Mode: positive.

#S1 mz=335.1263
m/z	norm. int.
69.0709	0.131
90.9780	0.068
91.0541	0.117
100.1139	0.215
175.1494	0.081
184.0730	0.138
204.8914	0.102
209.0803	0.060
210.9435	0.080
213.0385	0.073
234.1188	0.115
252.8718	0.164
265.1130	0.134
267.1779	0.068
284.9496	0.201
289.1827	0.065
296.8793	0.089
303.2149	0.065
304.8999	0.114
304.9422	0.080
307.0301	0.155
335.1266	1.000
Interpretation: No confident match or formula. Elutes at 16.8 min.

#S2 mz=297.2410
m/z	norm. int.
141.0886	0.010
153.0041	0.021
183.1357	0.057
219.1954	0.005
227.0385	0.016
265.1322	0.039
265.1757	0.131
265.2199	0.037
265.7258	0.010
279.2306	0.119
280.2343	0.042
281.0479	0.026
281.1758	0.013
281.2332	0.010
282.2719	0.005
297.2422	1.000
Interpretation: Best ion formula, uncertain: C18H33O3+. A better scan would help confirm this. Elutes at 16.8 min.

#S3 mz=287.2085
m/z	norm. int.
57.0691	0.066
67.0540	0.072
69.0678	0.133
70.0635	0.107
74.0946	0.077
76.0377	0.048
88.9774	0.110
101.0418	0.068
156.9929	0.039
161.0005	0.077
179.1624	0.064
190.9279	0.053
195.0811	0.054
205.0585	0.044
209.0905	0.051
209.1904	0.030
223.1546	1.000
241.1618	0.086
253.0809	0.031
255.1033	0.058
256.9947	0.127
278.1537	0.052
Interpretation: Unknown. Elutes at 16.8 min.

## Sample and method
Mass spectrometer: 6545 Q-TOF LC/MS
Run type: pooled QC
Project: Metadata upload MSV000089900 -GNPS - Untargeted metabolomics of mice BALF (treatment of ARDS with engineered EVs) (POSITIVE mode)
Keywords: BALF, Mouse, ARDS, Extracellular vesicles
